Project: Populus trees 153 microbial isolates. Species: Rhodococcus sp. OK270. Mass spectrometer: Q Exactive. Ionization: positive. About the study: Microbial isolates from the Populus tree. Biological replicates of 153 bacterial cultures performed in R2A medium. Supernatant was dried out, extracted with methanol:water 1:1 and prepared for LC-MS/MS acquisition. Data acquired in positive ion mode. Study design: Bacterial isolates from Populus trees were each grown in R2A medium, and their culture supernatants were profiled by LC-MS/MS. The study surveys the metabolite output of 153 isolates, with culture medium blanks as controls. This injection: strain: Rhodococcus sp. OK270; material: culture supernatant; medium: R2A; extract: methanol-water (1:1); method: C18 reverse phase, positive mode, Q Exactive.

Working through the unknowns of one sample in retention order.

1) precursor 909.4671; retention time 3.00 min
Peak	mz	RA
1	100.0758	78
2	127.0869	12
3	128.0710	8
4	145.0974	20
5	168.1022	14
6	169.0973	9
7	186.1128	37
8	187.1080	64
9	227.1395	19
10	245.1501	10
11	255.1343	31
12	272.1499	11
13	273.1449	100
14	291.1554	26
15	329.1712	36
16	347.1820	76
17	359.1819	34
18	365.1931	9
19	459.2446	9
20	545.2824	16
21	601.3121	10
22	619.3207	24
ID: Low-mass fragments fit 169.0973 C8H13N2O2+, 168.1022 C9H14NO2+, 145.0974 C6H13N2O2+, 128.0710 C6H10NO2+, 127.0869 C6H11N2O+, 100.0758 C5H10NO+. No confident formula. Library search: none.

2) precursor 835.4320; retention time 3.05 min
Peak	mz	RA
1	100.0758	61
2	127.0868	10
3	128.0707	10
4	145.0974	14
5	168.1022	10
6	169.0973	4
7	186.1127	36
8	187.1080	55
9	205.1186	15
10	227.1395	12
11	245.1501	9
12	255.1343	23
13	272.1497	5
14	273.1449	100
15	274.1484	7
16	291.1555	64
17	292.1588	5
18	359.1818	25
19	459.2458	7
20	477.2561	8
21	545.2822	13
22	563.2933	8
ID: Low-mass fragments fit 168.1022 C9H14NO2+, 145.0974 C6H13N2O2+, 128.0707 C6H10NO2+, 127.0868 C6H11N2O+, 100.0758 C5H10NO+. No confident formula. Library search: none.

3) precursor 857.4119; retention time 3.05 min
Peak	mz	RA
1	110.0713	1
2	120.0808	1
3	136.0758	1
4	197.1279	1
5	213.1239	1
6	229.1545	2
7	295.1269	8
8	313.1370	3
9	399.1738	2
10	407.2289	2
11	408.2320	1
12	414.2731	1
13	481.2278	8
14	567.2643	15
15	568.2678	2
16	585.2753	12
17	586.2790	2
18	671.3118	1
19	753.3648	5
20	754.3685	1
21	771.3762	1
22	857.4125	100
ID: Low-mass fragments fit 136.0758 C8H10NO+, 110.0713 C5H8N3+. No confident formula. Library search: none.

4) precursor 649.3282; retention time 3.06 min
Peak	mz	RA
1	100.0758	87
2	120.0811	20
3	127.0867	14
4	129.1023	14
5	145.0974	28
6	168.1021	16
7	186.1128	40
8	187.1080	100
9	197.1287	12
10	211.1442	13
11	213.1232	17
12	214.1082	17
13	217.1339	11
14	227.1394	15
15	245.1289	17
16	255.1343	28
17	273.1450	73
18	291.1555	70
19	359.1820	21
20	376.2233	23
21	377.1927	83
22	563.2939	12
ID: Low-mass fragments fit 145.0974 C6H13N2O2+, 127.0867 C6H11N2O+, 100.0758 C5H10NO+. No confident formula. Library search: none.

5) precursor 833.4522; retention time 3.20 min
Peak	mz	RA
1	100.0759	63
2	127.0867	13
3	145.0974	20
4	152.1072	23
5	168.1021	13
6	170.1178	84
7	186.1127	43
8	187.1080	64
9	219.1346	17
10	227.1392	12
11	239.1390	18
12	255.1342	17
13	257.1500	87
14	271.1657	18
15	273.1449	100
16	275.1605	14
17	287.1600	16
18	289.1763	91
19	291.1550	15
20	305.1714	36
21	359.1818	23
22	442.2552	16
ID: Low-mass fragments fit 170.1178 C9H16NO2+, 152.1072 C9H14NO+, 145.0974 C6H13N2O2+, 127.0867 C6H11N2O+, 100.0759 C5H10NO+. No confident formula. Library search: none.

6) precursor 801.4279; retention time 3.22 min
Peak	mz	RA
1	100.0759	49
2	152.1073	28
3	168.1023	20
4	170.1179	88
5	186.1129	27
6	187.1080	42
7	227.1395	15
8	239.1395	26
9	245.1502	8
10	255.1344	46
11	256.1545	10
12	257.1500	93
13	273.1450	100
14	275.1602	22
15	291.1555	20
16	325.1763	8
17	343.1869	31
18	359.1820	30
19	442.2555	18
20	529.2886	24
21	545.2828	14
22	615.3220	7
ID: Low-mass fragments fit 170.1179 C9H16NO2+, 168.1023 C9H14NO2+, 152.1073 C9H14NO+, 100.0759 C5H10NO+. No confident formula. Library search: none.

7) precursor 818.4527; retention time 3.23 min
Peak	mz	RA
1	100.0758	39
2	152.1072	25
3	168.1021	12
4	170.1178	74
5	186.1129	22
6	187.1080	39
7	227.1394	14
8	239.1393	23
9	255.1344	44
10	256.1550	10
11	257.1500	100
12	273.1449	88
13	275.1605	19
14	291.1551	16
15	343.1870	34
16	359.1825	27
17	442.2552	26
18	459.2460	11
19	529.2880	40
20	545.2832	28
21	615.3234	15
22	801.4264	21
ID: Precursor loses NH3 to 801.4264. Low-mass fragments fit 170.1178 C9H16NO2+, 152.1072 C9H14NO+, 100.0758 C5H10NO+. No confident formula. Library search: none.

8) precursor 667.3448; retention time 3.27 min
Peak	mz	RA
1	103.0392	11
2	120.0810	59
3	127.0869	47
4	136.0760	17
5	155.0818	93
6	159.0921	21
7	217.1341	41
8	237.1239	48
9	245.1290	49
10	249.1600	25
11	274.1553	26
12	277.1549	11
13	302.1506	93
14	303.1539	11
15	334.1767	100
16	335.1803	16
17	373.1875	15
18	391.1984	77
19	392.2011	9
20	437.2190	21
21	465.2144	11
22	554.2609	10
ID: Possibly a dimer of the ion at 334.1767. Low-mass fragments fit 159.0921 C10H11N2+, 155.0818 C7H11N2O2+, 136.0760 C8H10NO+, 127.0869 C6H11N2O+, 103.0392 C4H7O3+. No confident formula. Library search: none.

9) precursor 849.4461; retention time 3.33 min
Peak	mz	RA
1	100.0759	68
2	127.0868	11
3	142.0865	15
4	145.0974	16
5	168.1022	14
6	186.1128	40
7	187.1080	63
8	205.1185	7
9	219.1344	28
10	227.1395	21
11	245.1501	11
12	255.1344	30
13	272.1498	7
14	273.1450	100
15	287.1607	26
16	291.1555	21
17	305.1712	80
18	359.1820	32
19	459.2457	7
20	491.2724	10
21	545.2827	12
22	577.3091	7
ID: Low-mass fragments fit 168.1022 C9H14NO2+, 145.0974 C6H13N2O2+, 142.0865 C7H12NO2+, 127.0868 C6H11N2O+, 100.0759 C5H10NO+. No confident formula. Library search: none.

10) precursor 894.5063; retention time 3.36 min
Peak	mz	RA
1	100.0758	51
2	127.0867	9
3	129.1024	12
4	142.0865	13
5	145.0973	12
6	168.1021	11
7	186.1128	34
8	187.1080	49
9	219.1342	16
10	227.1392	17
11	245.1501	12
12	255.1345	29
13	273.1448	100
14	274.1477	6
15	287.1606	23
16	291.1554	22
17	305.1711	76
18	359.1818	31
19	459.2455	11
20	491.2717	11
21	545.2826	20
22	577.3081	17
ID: Low-mass fragments fit 145.0973 C6H13N2O2+, 142.0865 C7H12NO2+, 127.0867 C6H11N2O+, 100.0758 C5H10NO+. No confident formula. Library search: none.

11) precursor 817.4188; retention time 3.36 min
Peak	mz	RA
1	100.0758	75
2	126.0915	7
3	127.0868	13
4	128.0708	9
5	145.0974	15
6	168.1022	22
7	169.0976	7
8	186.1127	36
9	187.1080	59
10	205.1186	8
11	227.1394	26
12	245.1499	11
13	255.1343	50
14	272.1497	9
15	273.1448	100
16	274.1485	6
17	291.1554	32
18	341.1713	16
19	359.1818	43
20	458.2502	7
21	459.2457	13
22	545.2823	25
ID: Low-mass fragments fit 169.0976 C8H13N2O2+, 145.0974 C6H13N2O2+, 128.0708 C6H10NO2+, 127.0868 C6H11N2O+, 126.0915 C7H12NO+, 100.0758 C5H10NO+. No confident formula. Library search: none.

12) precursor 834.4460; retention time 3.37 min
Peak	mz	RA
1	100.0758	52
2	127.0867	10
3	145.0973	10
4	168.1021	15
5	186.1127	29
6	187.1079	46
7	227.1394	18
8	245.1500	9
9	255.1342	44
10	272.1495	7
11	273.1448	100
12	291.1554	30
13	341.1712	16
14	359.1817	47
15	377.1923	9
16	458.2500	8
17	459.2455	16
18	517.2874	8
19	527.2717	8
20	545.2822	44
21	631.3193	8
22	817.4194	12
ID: Ion formula probably C36H64N7O15+. This ion alone may not settle the call.
Peaks:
  817.4194: C36H61N6O15+
  631.3193: C28H47N4O12+
  291.1554: C12H23N2O6+
  273.1448: C12H21N2O5+
  272.1495: C13H22NO5+
  255.1342: C12H19N2O4+
  245.1500: C11H21N2O4+
  227.1394: C11H19N2O3+
  187.1079: C8H15N2O3+
  186.1127: C9H16NO3+
  168.1021: C9H14NO2+
  145.0973: C6H13N2O2+
  127.0867: C6H11N2O+
  100.0758: C5H10NO+

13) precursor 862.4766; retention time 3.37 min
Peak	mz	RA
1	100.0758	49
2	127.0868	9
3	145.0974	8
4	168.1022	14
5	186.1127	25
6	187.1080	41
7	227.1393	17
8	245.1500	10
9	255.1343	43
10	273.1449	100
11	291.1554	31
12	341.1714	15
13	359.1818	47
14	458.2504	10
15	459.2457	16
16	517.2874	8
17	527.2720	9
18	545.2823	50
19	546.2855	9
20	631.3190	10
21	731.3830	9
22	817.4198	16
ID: Precursor loses C2H7N to 817.4198. Low-mass fragments fit 145.0974 C6H13N2O2+, 127.0868 C6H11N2O+, 100.0758 C5H10NO+. No confident formula. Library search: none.

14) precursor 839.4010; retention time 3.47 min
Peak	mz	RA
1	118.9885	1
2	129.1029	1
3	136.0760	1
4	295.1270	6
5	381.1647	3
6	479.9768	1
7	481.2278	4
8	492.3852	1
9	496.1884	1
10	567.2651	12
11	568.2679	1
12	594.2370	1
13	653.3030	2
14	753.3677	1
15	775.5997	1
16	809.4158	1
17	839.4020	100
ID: Low-mass fragments fit 136.0760 C8H10NO+. No confident formula. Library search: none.

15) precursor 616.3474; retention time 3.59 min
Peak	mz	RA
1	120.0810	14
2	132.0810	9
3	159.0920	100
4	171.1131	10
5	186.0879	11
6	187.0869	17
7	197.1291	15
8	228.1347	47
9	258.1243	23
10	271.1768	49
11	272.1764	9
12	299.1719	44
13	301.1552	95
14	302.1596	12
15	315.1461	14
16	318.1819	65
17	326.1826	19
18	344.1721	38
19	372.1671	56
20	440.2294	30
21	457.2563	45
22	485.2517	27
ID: Low-mass fragments fit 171.1131 C8H15N2O2+, 159.0920 C10H11N2+, 132.0810 C9H10N+. Formula candidates: C33H47N5NaO5+ 0.12. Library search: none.

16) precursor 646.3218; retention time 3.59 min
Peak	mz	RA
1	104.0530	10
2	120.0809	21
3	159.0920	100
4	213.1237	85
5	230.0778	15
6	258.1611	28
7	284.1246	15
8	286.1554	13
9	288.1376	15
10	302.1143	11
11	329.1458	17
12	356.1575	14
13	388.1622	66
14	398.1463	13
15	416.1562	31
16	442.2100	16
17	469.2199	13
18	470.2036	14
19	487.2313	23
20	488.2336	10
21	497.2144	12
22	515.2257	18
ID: Low-mass fragments fit 159.0920 C10H11N2+. No confident formula. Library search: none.

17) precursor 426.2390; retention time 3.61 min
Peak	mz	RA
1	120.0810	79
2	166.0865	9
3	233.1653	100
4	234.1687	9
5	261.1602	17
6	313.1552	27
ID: Likely formula C24H31N3O4 ([M+H]+, ion C24H32N3O4+).
Peaks:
  313.1552: C18H21N2O3+
  261.1602: C15H21N2O2+
  233.1653: C14H21N2O+
  166.0865: C9H12NO2+
Ranked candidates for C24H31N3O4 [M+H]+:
  Leu-Phe-Phe, CC(C)CC(N)C(=O)NC(Cc1ccccc1)C(=O)NC(Cc1ccccc1)C(=O)O, p=0.12
  Ile-Phe-Phe, CCC(C)C(N)C(=O)NC(Cc1ccccc1)C(=O)NC(Cc1ccccc1)C(=O)O, p=0.07
  not listed, p=0.81

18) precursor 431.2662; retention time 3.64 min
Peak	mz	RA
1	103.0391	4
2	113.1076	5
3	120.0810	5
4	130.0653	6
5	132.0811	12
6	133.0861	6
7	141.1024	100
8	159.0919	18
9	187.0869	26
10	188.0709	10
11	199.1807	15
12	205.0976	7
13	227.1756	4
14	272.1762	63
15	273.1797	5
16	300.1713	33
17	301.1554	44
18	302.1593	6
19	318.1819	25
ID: [M+H]+ of C23H34N4O4; a weak lead is CCC(C)C(NC(=O)C(N)CC(C)C)C(=O)NC(Cc1c[nH]c2ccccc12)C(=O)O or something close to it.
Peaks:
  318.1819: C17H24N3O3+
  301.1554: C17H21N2O3+
  300.1713: C17H22N3O2+
  272.1762: C16H22N3O+
  227.1756: C12H23N2O2+
  205.0976: C11H13N2O2+
  199.1807: C11H23N2O+
  188.0709: C11H10NO2+
  187.0869: C11H11N2O+
  159.0919: C10H11N2+
  141.1024: C7H13N2O+
  132.0811: C9H10N+
  130.0653: C9H8N+
  113.1076: C6H13N2+
  103.0391: C4H7O3+

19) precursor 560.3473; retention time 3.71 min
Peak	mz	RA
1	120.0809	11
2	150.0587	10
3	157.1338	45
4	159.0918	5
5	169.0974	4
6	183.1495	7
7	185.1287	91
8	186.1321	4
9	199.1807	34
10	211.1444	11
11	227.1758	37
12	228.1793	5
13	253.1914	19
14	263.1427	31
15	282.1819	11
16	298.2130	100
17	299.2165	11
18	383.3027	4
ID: Ion formula probably C26H50N5O6S+.
Peaks:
  383.3027: C20H39N4O3+
  298.2130: C15H28N3O3+
  282.1819: C14H24N3O3+
  253.1914: C14H25N2O2+
  227.1758: C12H23N2O2+
  211.1444: C11H19N2O2+
  199.1807: C11H23N2O+
  185.1287: C9H17N2O2+
  183.1495: C10H19N2O+
  169.0974: C8H13N2O2+
  159.0918: C10H11N2+
  157.1338: C8H17N2O+
  150.0587: C5H12NO2S+

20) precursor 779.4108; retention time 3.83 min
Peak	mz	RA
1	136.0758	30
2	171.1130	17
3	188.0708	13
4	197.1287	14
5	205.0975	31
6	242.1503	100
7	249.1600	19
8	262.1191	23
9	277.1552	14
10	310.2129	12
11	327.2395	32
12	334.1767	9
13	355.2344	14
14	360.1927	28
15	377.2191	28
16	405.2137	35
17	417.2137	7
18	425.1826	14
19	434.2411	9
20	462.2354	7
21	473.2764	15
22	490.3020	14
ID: Low-mass fragments fit 171.1130 C8H15N2O2+, 136.0758 C8H10NO+. No confident formula. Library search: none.

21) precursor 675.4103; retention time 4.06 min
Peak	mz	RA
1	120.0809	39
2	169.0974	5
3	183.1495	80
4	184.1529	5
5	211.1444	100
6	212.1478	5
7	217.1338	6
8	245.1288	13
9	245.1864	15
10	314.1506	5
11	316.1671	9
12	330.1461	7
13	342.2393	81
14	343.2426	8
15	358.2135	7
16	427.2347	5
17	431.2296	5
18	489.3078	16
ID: Low-mass fragments fit 169.0974 C8H13N2O2+. No confident formula. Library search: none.

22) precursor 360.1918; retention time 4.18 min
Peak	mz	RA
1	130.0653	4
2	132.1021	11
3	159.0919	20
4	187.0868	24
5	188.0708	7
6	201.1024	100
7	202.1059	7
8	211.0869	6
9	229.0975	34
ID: [M+H]+ of C19H25N3O4; a weak lead is CCCCC(NC(=O)C(Cc1c[nH]c2ccccc12)NC(C)=O)C(=O)O or something close to it.
Peaks:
  229.0975: C13H13N2O2+
  211.0869: C13H11N2O+
  201.1024: C12H13N2O+
  188.0708: C11H10NO2+
  187.0868: C11H11N2O+
  159.0919: C10H11N2+
  132.1021: C6H14NO2+
  130.0653: C9H8N+

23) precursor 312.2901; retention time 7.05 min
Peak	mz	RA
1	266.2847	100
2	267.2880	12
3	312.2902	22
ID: Likely formula C19H37NO2 ([M+H]+, ion C19H38NO2+).
Peaks:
  312.2902: precursor
  266.2847: C18H36N+
Ranked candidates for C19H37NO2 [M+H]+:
  CCCCCCCCC=CCCCCCCCC(N)C(=O)O (in silico), p=0.14
  not listed, p=0.86
